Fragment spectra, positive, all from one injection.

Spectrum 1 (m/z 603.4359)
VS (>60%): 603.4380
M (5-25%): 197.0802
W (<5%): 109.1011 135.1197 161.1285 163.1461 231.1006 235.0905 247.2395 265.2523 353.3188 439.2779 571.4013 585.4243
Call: Mass differences fit H2O to 585.4243. Small ions: 109.1011 C8H13+. Retention 10.0 min.

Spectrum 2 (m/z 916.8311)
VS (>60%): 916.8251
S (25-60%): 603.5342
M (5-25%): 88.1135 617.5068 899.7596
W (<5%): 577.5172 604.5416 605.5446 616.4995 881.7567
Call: The ion is C58H110NO6+. This scan alone may not settle the call. Retention 10.2 min.

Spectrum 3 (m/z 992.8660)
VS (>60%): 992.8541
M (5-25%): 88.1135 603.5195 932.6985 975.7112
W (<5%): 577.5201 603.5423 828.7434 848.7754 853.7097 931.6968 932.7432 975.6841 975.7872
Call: Best ion formula, uncertain: C64H114NO6+. Retention 10.3 min.

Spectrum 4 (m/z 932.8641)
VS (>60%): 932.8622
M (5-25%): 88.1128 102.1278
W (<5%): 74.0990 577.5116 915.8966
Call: Best ion formula, uncertain: C59H114NO6+. Confidence 0.80. Retention 10.4 min.

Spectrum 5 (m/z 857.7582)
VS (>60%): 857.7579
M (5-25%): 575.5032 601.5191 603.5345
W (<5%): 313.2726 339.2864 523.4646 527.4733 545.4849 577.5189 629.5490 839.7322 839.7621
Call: Best ion formula, uncertain: C55H101O6+. Retention 10.4 min.
Peak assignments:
  m/z 857.7579 precursor
  m/z 629.5490 C41H73O4+
  m/z 603.5345 C39H71O4+
  m/z 601.5191 C39H69O4+
  m/z 577.5189 C37H69O4+
  m/z 575.5032 C37H67O4+
  m/z 313.2726 C19H37O3+

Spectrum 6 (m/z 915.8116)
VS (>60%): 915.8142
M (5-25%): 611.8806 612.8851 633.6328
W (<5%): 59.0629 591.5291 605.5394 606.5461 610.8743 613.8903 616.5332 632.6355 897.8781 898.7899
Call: The ion is C57H107N2O6+. Another ion of the same compound would help confirm this. Retention 10.5 min.

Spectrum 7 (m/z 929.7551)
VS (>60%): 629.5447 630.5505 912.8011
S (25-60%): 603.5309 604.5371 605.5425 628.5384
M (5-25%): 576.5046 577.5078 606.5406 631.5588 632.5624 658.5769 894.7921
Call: The ion is C59H102NaO6+. Another ion of the same compound would help confirm this. Retention 10.5 min.

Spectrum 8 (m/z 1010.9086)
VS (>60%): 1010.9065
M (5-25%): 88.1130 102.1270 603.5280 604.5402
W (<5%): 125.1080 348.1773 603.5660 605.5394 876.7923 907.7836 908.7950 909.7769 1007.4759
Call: Best ion formula, uncertain: C65H120NO6+. Confidence 0.80. Retention 10.6 min.
Peak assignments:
  m/z 1010.9065 precursor
  m/z 605.5394 C38H71NO4+•
  m/z 604.5402 C39H72O4+•

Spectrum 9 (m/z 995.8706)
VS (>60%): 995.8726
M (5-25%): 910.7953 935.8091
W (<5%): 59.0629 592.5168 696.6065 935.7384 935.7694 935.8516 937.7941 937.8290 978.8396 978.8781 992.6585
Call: Best ion formula, uncertain: C63H115N2O6+. Another ion of the same compound would help confirm this. Confidence 0.66. Retention 10.8 min.
Peak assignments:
  m/z 995.8726 precursor
  m/z 937.8290 C60H109N2O5+ (C3H6O lost)
  m/z 937.7941 C59H105N2O6+ (C4H10 lost)
  m/z 935.8516 C61H111N2O4+ (C2H4O2 lost)
  m/z 935.8091 C61H107O6+ (C2H8N2 lost)
  m/z 910.7953 C62H104NO3+ (CH11NO3 lost)
  m/z 696.6065 C46H80O4+•

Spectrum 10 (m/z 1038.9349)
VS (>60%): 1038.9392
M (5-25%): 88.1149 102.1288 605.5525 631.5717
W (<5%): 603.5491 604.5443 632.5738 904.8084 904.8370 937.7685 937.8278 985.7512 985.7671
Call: Best ion formula, uncertain: C67H124NO6+. This scan alone may not settle the call. Retention 10.8 min.

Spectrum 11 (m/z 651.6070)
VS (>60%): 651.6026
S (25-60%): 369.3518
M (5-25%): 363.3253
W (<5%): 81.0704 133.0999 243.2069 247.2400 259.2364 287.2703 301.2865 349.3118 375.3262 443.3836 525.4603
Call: Probably CE 18:1, C45H78O2, as [M+H]+. This scan alone may not settle the call. Confidence 0.84. Retention 10.9 min.
Peak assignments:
  m/z 651.6026 precursor
  m/z 375.3262 C25H43O2+
  m/z 369.3518 C27H45+
  m/z 363.3253 C24H43O2+
  m/z 349.3118 C23H41O2+
  m/z 81.0704 C6H9+

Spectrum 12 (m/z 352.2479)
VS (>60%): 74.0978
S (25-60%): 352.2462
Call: The ion is C20H34NO4+. This scan alone may not settle the call. Retention 11.1 min.

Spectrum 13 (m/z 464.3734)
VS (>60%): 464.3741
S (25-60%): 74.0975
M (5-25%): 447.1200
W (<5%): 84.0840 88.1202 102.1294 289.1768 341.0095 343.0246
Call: Best ion formula, uncertain: C28H50NO4+. This scan alone may not settle the call. Retention 11.1 min.

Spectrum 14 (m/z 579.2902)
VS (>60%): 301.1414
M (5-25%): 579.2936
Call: The ion is C32H44NaO8+. This scan alone may not settle the call. Confidence 0.90. Retention 11.2 min.

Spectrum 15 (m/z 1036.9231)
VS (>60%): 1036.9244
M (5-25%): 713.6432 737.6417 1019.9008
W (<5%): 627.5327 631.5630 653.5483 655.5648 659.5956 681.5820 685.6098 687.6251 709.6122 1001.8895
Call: Best ion formula, uncertain: C67H122NO6+. Retention 11.2 min.
Peak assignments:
  m/z 1036.9244 precursor
  m/z 1019.9008 C67H119O6+ (NH3 lost)
  m/z 1001.8895 C67H117O5+ (H2O + NH3 lost)
  m/z 737.6417 C49H85O4+
  m/z 713.6432 C47H85O4+
  m/z 709.6122 C47H81O4+
  m/z 687.6251 C45H83O4+
  m/z 685.6098 C45H81O4+
  m/z 681.5820 C45H77O4+
  m/z 659.5956 C43H79O4+
  m/z 655.5648 C43H75O4+
  m/z 653.5483 C43H73O4+
  m/z 631.5630 C41H75O4+
  m/z 627.5327 C41H71O4+

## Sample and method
Organism or sample type: Homo sapiens
Study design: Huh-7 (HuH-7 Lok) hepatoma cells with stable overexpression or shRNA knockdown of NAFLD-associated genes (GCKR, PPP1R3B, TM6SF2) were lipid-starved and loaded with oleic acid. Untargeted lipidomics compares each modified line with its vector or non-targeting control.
Method: positive mode QTOF lipidomics
Medium: delipidated serum DMEM
Strain: HuH-7 Lok
Genotype: PPP1R3B knockdown (shRNA 2640)
Treatment: oleic acid 200 uM
Material: cultured hepatoma cells
Time: 24 h
Project: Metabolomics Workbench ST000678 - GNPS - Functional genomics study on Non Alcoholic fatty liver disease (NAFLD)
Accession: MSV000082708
